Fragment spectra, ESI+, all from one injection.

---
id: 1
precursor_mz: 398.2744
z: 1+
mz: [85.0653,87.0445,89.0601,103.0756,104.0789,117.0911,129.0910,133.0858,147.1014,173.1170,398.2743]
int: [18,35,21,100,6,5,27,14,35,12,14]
[M+NH4]+ of C18H36O8; best candidate, uncertain: C=CCOCCOCCOCCOCCOCCOCCOCCOC. Class: Organooxygen compounds. Confidence 0.69. Observed at 3.2 min.
Assigned peaks: m/z 85.0653 C5H9O+; m/z 87.0445 C4H7O2+; m/z 89.0601 C4H9O2+; m/z 103.0756 C5H11O2+; m/z 117.0911 C6H13O2+; m/z 129.0910 C7H13O2+; m/z 147.1014 C7H15O3+; m/z 173.1170 C9H17O3+; m/z 398.2743 C18H40NO8+ precursor
Possible structures for C18H36O8 [M+NH4]+ (probability): 0.69 C=CCOCCOCCOCCOCCOCCOCCOCCOC; 0.31 other

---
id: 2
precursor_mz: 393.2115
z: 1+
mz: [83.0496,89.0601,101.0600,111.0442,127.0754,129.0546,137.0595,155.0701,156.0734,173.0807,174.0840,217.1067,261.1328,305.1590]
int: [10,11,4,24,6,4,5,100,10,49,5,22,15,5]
[M+Na]+ of C16H34O9; probably Octaethylene glycol, OCCOCCOCCOCCOCCOCCOCCOCCO or a near isomer. This ion alone may not settle the call. Confidence 0.77. Observed at 3.2 min.
Assigned peaks: m/z 83.0496 C5H7O+; m/z 89.0601 C4H9O2+; m/z 101.0600 C5H9O2+; m/z 111.0442 C6H7O2+; m/z 127.0754 C7H11O2+; m/z 129.0546 C6H9O3+; m/z 137.0595 C8H9O2+; m/z 217.1067 C8H18NaO5+; m/z 261.1328 C10H22NaO6+

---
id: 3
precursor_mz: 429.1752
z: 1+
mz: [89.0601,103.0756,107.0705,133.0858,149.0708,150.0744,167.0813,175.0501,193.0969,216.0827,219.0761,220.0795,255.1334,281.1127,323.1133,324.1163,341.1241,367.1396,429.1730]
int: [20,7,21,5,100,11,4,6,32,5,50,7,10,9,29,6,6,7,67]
The ion is C18H30NaO10+. This ion alone may not settle the call. Observed at 3.2 min.

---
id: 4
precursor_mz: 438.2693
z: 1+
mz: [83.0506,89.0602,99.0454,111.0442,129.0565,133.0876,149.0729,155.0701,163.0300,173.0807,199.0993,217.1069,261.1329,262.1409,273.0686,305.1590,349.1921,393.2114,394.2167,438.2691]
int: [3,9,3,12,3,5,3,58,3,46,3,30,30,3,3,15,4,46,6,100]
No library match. Candidate ion formulas, none certain: C20H40NO9+, score 0.42; C24H40NO4S+, score 0.10. Losses from the precursor: C2H7N to 393.2114. By mass alone: 89.0602 C4H9O2+. Possible markers: 89.0602 (polyethylene glycol unit). Observed at 3.2 min.

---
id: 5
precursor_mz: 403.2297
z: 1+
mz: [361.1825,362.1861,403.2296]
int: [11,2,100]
[M+Na]+ of C18H36O8; best candidate, uncertain: C=CCOCCOCCOCCOCCOCCOCCOCCOC. Class: Organooxygen compounds. This ion alone may not settle the call. Confidence 0.63. Observed at 3.2 min.
Assigned peaks: m/z 361.1825 C15H30NaO8+; m/z 403.2296 C18H36NaO8+ precursor

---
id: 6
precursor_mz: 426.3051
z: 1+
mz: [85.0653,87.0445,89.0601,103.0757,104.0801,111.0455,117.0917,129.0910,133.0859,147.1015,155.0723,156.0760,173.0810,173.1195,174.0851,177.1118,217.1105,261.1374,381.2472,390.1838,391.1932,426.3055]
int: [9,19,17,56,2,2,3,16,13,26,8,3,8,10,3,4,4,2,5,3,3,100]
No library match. Candidate ion formulas, none certain: C20H44NO8+, score 0.37. By mass alone: 89.0601 C4H9O2+, 87.0445 C4H7O2+. Possible markers: 89.0601 (polyethylene glycol unit). Observed at 3.2 min.

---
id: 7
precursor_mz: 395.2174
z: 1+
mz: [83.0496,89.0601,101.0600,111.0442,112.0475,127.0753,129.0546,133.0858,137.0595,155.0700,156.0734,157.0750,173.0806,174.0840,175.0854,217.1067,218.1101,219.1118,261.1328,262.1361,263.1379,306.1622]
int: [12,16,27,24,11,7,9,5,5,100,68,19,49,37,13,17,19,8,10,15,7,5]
Best ion formula, uncertain: C18H33O9+. The selected precursor is its M+2 isotope peak. Confidence 0.68. Observed at 3.2 min.

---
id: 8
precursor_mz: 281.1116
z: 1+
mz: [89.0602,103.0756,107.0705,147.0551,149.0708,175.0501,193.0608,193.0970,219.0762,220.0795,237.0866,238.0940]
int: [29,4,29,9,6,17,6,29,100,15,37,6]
Best ion formula, uncertain: C13H17N2O5+. A better scan would help confirm this. Confidence 0.66. Observed at 3.3 min.
Assigned peaks: m/z 89.0602 C4H9O2+; m/z 103.0756 C5H11O2+; m/z 107.0705 C4H11O3+; m/z 147.0551 C8H7N2O+; m/z 149.0708 C8H9N2O+; m/z 175.0501 C9H7N2O2+; m/z 193.0608 C9H9N2O3+; m/z 193.0970 C10H13N2O2+; m/z 219.0762 C11H11N2O3+; m/z 237.0866 C11H13N2O4+
Possible structures for C13H18N2O6 [M+H-H2O]+ (probability): 0.21 Cc1ccc(NC(=O)OCCO)cc1NC(=O)OCCO; 0.79 other

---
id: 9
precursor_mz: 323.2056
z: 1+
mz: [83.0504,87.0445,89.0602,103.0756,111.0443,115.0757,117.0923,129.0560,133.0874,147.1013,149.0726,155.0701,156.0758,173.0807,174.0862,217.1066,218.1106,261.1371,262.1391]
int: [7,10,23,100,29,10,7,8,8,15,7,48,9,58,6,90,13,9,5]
Likely formula C15H30O7 ([M+H]+, ion C15H31O7+). Confidence 0.87. Observed at 3.3 min.
Assigned peaks: m/z 83.0504 C5H7O+; m/z 87.0445 C4H7O2+; m/z 89.0602 C4H9O2+; m/z 103.0756 C5H11O2+; m/z 111.0443 C6H7O2+; m/z 115.0757 C6H11O2+; m/z 117.0923 C6H13O2+; m/z 129.0560 C6H9O3+; m/z 147.1013 C7H15O3+; m/z 173.0807 C8H13O4+

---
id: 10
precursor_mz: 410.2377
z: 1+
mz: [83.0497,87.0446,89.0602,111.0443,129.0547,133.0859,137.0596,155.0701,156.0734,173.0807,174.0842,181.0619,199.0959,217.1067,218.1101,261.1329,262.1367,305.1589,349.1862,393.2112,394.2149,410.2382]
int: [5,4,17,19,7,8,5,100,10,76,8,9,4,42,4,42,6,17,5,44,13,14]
Likely formula C18H32O9 ([M+NH4]+, ion C18H36NO9+). Confidence 0.89. Observed at 3.3 min.
Assigned peaks: m/z 83.0497 C5H7O+; m/z 87.0446 C4H7O2+; m/z 89.0602 C4H9O2+; m/z 111.0443 C6H7O2+; m/z 129.0547 C6H9O3+; m/z 137.0596 C8H9O2+; m/z 173.0807 C8H13O4+; m/z 199.0959 C10H15O4+; m/z 217.1067 C10H17O5+; m/z 261.1329 C12H21O6+; m/z 305.1589 C14H25O7+; m/z 349.1862 C16H29O8+; m/z 393.2112 C18H33O9+; m/z 410.2382 C18H36NO9+ precursor
Possible structures for C18H32O9 [M+NH4]+ (probability): 0.12 O=C1CCCCC(=O)OCCOCCOCCOCCOCCOCCO1 (in silico); 0.88 other

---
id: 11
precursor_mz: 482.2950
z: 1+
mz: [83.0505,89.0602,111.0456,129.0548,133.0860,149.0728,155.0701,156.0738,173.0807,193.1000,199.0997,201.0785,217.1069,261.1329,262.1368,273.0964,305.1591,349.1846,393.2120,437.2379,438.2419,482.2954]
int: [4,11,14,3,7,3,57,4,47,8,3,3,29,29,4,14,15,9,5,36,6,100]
Best ion formula, uncertain: C22H44NO10+. Confidence 0.60. Observed at 3.3 min.
Assigned peaks: m/z 83.0505 C5H7O+; m/z 89.0602 C4H9O2+; m/z 111.0456 C6H7O2+; m/z 129.0548 C6H9O3+; m/z 173.0807 C8H13O4+; m/z 193.1000 C15H13+; m/z 217.1069 C10H17O5+; m/z 261.1329 C12H21O6+; m/z 305.1591 C14H25O7+; m/z 349.1846 C16H29O8+; m/z 393.2120 C18H33O9+; m/z 437.2379 C20H37O10+; m/z 482.2954 C22H44NO10+ precursor

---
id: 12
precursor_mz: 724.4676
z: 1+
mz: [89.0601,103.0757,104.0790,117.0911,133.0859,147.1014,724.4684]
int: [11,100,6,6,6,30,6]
[M+NH4]+ of C32H66O16; best candidate, uncertain: COCCOCCOCCOCCOCCOCCOCCOCCOCCOCCOCCOCCOCCOCCOCCOC. Class: Organooxygen compounds. Confidence 0.67. Observed at 3.3 min.
Assigned peaks: m/z 89.0601 C4H9O2+; m/z 103.0757 C5H11O2+; m/z 117.0911 C6H13O2+; m/z 147.1014 C7H15O3+; m/z 724.4684 C32H70NO16+ precursor
Possible structures for C32H66O16 [M+NH4]+ (probability): 0.67 COCCOCCOCCOCCOCCOCCOCCOCCOCCOCCOCCOCCOCCOCCOCCOC; 0.33 other

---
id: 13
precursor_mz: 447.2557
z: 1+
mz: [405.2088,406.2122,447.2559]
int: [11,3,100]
Likely formula C20H40O9 ([M+Na]+, ion C20H40NaO9+). Class: Organooxygen compounds. This ion alone may not settle the call. Confidence 0.87. Observed at 3.3 min.
Assigned peaks: m/z 405.2088 C17H34NaO9+; m/z 447.2559 C20H40NaO9+ precursor

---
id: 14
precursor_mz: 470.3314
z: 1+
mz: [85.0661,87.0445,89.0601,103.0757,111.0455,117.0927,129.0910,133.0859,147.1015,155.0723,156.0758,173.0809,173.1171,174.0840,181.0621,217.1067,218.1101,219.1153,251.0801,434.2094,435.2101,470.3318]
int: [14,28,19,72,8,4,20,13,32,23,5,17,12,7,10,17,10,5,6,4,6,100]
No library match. No confident formula. By mass alone: 89.0601 C4H9O2+, 87.0445 C4H7O2+. Possible markers: 89.0601 (polyethylene glycol unit). Observed at 3.3 min.

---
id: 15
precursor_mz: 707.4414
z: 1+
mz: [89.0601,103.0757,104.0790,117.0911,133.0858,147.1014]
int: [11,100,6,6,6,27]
Best ion formula, uncertain: C32H67O16+. Confidence 0.64. Observed at 3.4 min.
Assigned peaks: m/z 89.0601 C4H9O2+; m/z 103.0757 C5H11O2+; m/z 117.0911 C6H13O2+; m/z 147.1014 C7H15O3+
Possible structures for C32H66O16 [M+H]+ (probability): 0.46 COCCOCCOCCOCCOCCOCCOCCOCCOCCOCCOCCOCCOCCOCCOCCOC; 0.54 other

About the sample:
Species: Homo sapiens
Mass spectrometer: Q Exactive
Study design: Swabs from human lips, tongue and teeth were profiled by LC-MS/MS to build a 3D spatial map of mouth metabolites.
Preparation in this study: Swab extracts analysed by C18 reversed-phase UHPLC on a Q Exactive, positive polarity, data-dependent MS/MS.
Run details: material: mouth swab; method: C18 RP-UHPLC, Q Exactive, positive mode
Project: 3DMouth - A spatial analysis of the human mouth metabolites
